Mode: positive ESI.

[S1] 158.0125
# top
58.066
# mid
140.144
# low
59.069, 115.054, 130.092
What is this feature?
Reads as inorganic or metal-containing ion. A better scan would help confirm this. (p = 0.78) The spectrum may be mixed. Retention 10.5 min. CE 35.

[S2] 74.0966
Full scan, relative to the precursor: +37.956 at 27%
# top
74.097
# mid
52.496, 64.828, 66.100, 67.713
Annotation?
Ion formula probably C4H12N+. A better scan would help confirm this. Retention 10.5 min. CE 35.

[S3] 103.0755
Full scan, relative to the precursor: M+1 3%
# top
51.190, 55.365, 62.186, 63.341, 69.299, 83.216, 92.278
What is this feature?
Composition C5H11O2+; not identified further. A better scan would help confirm this. Much of the strong signal is not assigned to this ion. Retention 10.5 min. CE 35.

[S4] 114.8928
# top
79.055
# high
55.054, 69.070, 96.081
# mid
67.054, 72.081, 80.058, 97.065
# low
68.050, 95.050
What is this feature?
No confident formula. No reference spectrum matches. The spectrum may be mixed. Retention 10.5 min. CE 35.

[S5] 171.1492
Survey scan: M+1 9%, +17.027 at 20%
# top
72.045 [C3H6NO+ (loss of C6H13N)]
# high
55.055 [C4H7+], 89.071 [C3H9N2O+ (loss of C6H10)], 94.930, 112.896, 171.149 [precursor]
# mid
88.984, 91.103, 118.077
Annotation?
[M+H]+ of C9H18N2O; best candidate, uncertain: 3-Cyclohexyl-1,1-dimethylurea, CN(C)C(=O)NC1CCCCC1. (p = 0.59). Retention 10.5 min. CE 35.
Ranked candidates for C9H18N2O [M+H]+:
- 3-Cyclohexyl-1,1-dimethylurea, CN(C)C(=O)NC1CCCCC1, p=59%
- N,N,4,4,6-pentamethyl-5,6-dihydro-1,3-oxazin-2-amine, CC1CC(C)(C)N=C(N(C)C)O1, p=5%
- something else, p=36%

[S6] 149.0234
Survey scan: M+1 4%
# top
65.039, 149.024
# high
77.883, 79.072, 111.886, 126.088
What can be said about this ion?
Ion formula probably C8H5O3+. Much of the strong signal is not assigned to this ion. Retention 10.5 min. CE 35.

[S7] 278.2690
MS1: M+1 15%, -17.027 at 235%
# top
59.050 [C3H7O+], 103.076 [C5H11O2+]
# high
71.086 [C5H11+]
# mid
57.070 [C4H9+], 85.102 [C6H13+], 121.086 [C5H13O3+]
# low
149.024, 201.047, 219.058
What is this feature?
[M+NH4]+ of C15H32O3; a weak lead is 1-[2-(2-methoxyethoxy)ethoxy]decane, CCCCCCCCCCOCCOCCOC or something close to it. Class: Organooxygen compounds. (p = 0.52). Retention 10.6 min. CE 35.
Ranked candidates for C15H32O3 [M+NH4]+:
- 1-[2-(2-methoxyethoxy)ethoxy]decane, CCCCCCCCCCOCCOCCOC, p=52%
- 2-(1-decoxypropan-2-yloxy)ethanol, CCCCCCCCCCOCC(C)OCCO, p=4%
- something else, p=44%

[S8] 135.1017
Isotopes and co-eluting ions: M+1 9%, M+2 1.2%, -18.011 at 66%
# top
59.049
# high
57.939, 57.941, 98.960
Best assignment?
C6H15O3+; most likely C6H14O3 as [M+H]+. No structure assigned. Much of the strong signal is not assigned to this ion. Retention 10.6 min. CE 35.

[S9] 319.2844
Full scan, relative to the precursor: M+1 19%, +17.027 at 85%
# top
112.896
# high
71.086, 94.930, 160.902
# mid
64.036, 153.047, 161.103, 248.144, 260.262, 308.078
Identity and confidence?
Ion formula probably C18H39O4+. Another ion of the same compound would help confirm this. Much of the strong signal is not assigned to this ion. Retention 10.6 min. CE 35.

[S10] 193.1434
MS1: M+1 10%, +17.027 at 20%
# top
59.050 [C3H7O+]
# low
50.407, 53.616, 57.034 [C3H5O+], 68.840, 81.792, 93.499, 113.047, 133.702, 182.748
Identity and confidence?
C9H21O4+; most likely C9H20O4 as [M+H]+. No structure assigned. Class: Organooxygen compounds. (p = 0.95). Retention 10.6 min. CE 35.
Ranked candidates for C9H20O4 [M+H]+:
- 2-[2-(2-hydroxypropoxy)propoxy]propan-1-ol, CC(O)COC(C)COC(C)CO, p=18%
- 3-[3-(3-hydroxypropoxy)propoxy]propan-1-ol, OCCCOCCCOCCCO, p=18%
- 1-[2-(2-hydroxypropoxy)propoxy]propan-2-ol, CC(O)COCC(C)OCC(C)O, p=5%
- something else, p=59%

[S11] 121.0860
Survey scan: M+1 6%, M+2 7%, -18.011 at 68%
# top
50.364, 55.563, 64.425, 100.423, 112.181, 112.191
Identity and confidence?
Ion formula probably C5H13O3+. A better scan would help confirm this. Much of the strong signal is not assigned to this ion. Retention 10.6 min. CE 35.

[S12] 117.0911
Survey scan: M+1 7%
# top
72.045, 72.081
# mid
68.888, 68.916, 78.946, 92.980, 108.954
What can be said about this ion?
C6H13O2+; most likely C6H12O2 as [M+H]+. No structure assigned. Much of the strong signal is not assigned to this ion. Retention 10.6 min. CE 35.

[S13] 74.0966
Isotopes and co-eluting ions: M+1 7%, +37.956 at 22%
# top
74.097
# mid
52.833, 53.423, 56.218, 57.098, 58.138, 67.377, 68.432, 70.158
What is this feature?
Composition C4H12N+; not identified further. A better scan would help confirm this. Much of the strong signal is not assigned to this ion. Retention 10.6 min. CE 35.

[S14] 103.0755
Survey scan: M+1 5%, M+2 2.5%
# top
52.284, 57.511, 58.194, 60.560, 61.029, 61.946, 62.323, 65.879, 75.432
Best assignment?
Composition C5H11O2+; not identified further. A better scan would help confirm this. Much of the strong signal is not assigned to this ion. Retention 10.6 min. CE 35.

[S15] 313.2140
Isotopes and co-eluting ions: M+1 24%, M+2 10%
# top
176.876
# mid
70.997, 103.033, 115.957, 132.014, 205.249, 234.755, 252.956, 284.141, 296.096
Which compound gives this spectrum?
Composition C16H34KO3+; not identified further. Another ion of the same compound would help confirm this. Much of the strong signal is not assigned to this ion. Retention 10.6 min. CE 35.

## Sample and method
Sample origin: Vibrio cholerae
Mass spectrometer: Thermo Fusion Orbitrap
Study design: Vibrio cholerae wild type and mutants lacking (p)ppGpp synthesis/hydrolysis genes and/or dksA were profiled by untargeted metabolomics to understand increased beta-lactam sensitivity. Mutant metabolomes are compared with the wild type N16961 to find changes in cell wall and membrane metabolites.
Run details: strain: N16961 background; method: hilic pos; material: bacterial cells; factor: mutanat; sample source: Bacterial origin
Project: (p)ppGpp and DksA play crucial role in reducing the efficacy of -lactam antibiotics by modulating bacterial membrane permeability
